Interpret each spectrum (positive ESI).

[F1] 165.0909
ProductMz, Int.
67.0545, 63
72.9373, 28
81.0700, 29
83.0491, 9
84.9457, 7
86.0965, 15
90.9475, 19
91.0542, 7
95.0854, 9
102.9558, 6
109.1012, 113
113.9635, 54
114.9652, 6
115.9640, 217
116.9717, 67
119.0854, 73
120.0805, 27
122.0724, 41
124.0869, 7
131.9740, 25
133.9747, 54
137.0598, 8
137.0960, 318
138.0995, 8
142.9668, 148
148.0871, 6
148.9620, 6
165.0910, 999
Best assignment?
Neutral losses: CO to 137.0960, CH2O2 to 119.0854. Ion C10H13O2+, likely [M+H]+ of C10H12O2; structure open. Retention 7.0 min.
Possible structures for C10H12O2 [M+H]+ (probability): Duroquinone, CC1=C(C)C(=O)C(C)=C(C)C1=O 0.53; CC1=C2CCC(C)C=C2OC1=O 0.06; other 0.41

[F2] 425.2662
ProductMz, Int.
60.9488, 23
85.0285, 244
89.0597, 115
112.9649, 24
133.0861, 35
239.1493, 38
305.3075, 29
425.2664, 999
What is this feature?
Best ion formula, uncertain: C20H42O7P+. This scan alone may not settle the call. Retention 7.1 min.
Possible structures (probability): CCCCCCCCCCCCOCCOCCOCCOCCOP(=O)(O)O as [M+H-H2O]+ 0.15; 2-(2-phosphonooxyethoxy)ethyl hexadecanoate, CCCCCCCCCCCCCCCC(=O)OCCOCCOP(=O)(O)O as [M+H]+ 0.03; other 0.82

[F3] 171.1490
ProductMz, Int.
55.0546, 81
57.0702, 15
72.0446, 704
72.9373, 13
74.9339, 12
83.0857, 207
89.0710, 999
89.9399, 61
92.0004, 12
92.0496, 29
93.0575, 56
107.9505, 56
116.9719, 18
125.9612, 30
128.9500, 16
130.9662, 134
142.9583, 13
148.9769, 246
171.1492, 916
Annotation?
Tentatively 3-Cyclohexyl-1,1-dimethylurea, CN(C)C(=O)NC1CCCCC1 (C9H18N2O, [M+H]+). Retention 6.9 min.
Possible structures for C9H18N2O [M+H]+ (probability): 3-Cyclohexyl-1,1-dimethylurea, CN(C)C(=O)NC1CCCCC1 0.58; other 0.42

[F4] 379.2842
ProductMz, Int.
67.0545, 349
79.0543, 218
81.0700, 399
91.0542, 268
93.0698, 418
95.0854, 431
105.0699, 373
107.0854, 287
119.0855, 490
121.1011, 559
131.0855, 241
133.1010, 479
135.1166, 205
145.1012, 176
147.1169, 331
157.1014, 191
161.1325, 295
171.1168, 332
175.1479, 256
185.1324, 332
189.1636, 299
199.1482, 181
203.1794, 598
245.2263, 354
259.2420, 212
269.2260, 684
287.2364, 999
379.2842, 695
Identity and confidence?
Ion C23H39O4+, likely [M+H]+ of C23H38O4; structure open. Retention 7.1 min.

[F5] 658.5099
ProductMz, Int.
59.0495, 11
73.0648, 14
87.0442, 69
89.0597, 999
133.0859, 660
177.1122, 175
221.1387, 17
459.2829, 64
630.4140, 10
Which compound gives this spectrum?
Ion C33H72NO11+, likely [M+NH4]+ of C33H68O11; structure open. Likely class: Organooxygen compounds. Retention 7.1 min.
Possible structures for C33H68O11 [M+NH4]+ (probability): C13-Alcohol-10-ethoxylate, CCCCCCCCCCCCCOCCOCCOCCOCCOCCOCCOCCOCCOCCOCCO 0.23; CCCCCCCCCCCC(C)OCCOCCOCCOCCOCCOCCOCCOCCOCCOCCO 0.20; CC(C)CCCCCCCCCCOCCOCCOCCOCCOCCOCCOCCOCCOCCOCCO 0.05; other 0.52

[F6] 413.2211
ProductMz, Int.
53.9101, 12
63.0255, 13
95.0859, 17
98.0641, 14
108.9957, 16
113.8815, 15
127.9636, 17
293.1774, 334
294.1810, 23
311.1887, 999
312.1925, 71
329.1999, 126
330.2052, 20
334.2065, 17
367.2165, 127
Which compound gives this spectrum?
Neutral losses: CH2O2 to 367.2165. Formula candidates: C19H33N4O4S+ (84% of fragment height). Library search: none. Retention 6.9 min.

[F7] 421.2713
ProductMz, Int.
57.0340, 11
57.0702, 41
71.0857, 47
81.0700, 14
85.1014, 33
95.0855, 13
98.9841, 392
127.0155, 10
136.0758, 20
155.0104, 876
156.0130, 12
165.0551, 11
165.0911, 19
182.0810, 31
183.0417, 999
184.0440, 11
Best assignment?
Best ion formula, uncertain: C21H42O6P+. Retention 7.2 min.

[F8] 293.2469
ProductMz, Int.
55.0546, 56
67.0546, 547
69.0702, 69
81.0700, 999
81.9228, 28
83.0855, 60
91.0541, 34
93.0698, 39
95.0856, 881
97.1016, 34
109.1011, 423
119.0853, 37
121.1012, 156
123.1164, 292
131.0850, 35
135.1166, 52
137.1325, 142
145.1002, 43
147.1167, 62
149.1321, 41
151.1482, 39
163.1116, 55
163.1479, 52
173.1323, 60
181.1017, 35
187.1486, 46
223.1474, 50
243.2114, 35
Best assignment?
A weak lead: FA 18:3 methyl ester, C19H32O2, [M+H]+. Retention 7.1 min.

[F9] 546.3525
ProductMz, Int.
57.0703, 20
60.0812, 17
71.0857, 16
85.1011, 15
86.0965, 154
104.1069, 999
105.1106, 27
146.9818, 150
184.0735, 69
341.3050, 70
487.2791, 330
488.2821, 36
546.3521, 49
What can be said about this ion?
Neutral losses: C3H9N to 487.2791. Ion C26H54NNaO7P+, likely [M+Na]+ of C26H54NO7P; structure open. Likely class: Glycerophospholipids. Retention 7.1 min.

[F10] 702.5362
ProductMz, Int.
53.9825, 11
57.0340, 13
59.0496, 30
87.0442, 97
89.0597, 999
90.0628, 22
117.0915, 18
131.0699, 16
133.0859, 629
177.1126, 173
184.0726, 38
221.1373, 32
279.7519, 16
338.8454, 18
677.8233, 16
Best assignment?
Best ion formula, uncertain: C35H76NO12+. Retention 7.1 min.
Possible structures for C35H72O12 [M+NH4]+ (probability): CCCCCCCCCCCCCOCCOCCOCCOCCOCCOCCOCCOCCOCCOCCOCCO 0.41; other 0.59

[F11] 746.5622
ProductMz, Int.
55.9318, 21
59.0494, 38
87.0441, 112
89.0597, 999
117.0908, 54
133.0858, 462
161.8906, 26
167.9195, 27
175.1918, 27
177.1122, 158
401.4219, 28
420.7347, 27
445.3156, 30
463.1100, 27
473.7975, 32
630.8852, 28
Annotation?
Ion C37H80NO13+, likely [M+NH4]+ of C37H76O13; structure open. Retention 7.1 min.
Possible structures for C37H76O13 [M+NH4]+ (probability): CCCCCCCCCCCCCOCCOCCOCCOCCOCCOCCOCCOCCOCCOCCOCCOCCO 0.46; CC(C)CCCCCCCCCCOCCOCCOCCOCCOCCOCCOCCOCCOCCOCCOCCOCCO 0.04; other 0.50

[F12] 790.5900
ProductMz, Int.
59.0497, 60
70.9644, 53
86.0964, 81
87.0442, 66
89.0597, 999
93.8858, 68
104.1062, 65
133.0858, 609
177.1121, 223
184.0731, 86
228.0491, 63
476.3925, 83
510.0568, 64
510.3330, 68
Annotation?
Best ion formula, uncertain: C39H84NO14+. Retention 7.1 min.
Possible structures for C39H80O14 [M+NH4]+ (probability): CCCCCCCCCCCCCOCCOCCOCCOCCOCCOCCOCCOCCOCCOCCOCCOCCOCCO 0.47; other 0.53

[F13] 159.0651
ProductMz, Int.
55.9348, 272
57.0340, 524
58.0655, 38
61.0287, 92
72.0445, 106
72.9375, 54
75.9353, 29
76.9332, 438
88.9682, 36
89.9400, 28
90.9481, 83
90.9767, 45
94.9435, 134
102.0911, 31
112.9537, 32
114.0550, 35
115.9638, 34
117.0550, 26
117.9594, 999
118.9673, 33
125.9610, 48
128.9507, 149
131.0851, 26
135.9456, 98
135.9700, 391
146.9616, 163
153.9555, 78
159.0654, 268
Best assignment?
Ion C7H11O4+, likely [M+H]+ of C7H10O4; structure open. Retention 7.0 min.

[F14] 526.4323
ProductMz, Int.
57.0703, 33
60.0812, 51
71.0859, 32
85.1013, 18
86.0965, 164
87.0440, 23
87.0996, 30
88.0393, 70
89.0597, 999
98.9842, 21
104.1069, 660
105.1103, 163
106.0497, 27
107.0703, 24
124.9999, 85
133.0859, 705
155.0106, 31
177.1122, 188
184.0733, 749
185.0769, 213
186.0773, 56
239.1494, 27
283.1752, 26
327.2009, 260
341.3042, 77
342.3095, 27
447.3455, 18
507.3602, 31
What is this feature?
Low-mass fragments fit 133.0859 C6H13O3+, 104.1069 C5H14NO+, 89.0597 C4H9O2+. Formula: undetermined. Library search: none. Retention 7.2 min.

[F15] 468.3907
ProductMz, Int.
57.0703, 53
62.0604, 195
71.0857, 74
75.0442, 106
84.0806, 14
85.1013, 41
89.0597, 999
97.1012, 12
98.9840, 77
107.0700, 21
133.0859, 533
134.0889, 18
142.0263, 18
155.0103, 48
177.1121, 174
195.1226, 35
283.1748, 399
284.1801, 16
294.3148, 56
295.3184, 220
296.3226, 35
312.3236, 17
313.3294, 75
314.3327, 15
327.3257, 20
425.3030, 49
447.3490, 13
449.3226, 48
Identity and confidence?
Ion C24H54NO7+, likely [M+NH4]+ of C24H50O7; structure open. Likely class: Organooxygen compounds. Retention 6.9 min.
Possible structures for C24H50O7 [M+NH4]+ (probability): Hexaethylene glycol monododecyl ether, CCCCCCCCCCCCOCCOCCOCCOCCOCCOCCO 0.15; CCCCCCCCCCC(C)OCCOCCOCCOCCOCCOCCO (in silico) 0.05; CCCCCCCC(CCCC)OCCOCCOCCOCCOCCOCCO 0.04; other 0.76

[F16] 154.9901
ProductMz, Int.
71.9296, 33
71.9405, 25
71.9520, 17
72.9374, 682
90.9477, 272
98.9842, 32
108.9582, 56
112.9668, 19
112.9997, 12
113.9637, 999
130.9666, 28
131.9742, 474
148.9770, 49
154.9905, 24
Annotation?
Reads as inorganic or metal-containing ion. Retention 7.0 min.

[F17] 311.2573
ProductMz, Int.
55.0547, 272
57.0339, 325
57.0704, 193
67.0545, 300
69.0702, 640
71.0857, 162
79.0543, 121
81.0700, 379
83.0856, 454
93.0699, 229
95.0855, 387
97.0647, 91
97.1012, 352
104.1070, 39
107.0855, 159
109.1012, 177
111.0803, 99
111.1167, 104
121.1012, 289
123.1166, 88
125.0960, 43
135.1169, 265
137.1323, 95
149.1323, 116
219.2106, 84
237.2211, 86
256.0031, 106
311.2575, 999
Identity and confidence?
Ion C19H35O3+, likely [M+H-H2O]+ of C19H36O4; structure open. Likely class: Glycerolipids. Retention 6.9 min.

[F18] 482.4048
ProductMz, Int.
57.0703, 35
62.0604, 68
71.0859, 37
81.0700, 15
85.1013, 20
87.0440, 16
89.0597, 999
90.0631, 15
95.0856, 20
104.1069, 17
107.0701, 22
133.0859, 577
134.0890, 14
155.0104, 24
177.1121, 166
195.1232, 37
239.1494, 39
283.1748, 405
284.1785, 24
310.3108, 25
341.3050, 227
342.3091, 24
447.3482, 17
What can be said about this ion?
Ion C25H56NO7+, likely [M+NH4]+ of C25H52O7; structure open. Retention 7.2 min.
Possible structures for C25H52O7 [M+NH4]+ (probability): CCCCCCCCCCCCCOCCOCCOCCOCCOCCOCCO 0.27; CCCCCCCCCCCC(C)OCCOCCOCCOCCOCCOCCO (in silico) 0.08; other 0.65

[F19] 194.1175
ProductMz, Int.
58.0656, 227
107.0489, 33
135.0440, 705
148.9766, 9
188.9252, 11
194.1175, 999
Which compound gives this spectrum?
Neutral losses: C3H9N to 135.0440. Tentatively (4-carboxyphenyl)methyl-trimethylazanium, C[N+](C)(C)Cc1ccc(C(=O)O)cc1 (C11H16NO2, [M]+). Retention 7.1 min.
Possible structures for C11H16NO2 [M]+ (probability): (4-carboxyphenyl)methyl-trimethylazanium, C[N+](C)(C)Cc1ccc(C(=O)O)cc1 0.58; (3-carboxyphenyl)methyl-trimethylazanium, C[N+](C)(C)Cc1cccc(C(=O)O)c1 0.06; other 0.36

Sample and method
Species: Mus musculus
Instrument: Q Exactive
Preparation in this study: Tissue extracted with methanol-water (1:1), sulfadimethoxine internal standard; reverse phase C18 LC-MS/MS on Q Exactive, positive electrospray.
Sample: method: reverse phase C18, positive ESI, Q Exactive; material: jejunum; extract: methanol-water (1:1)
Data set: ABX 3D Mouse Plates 1-16
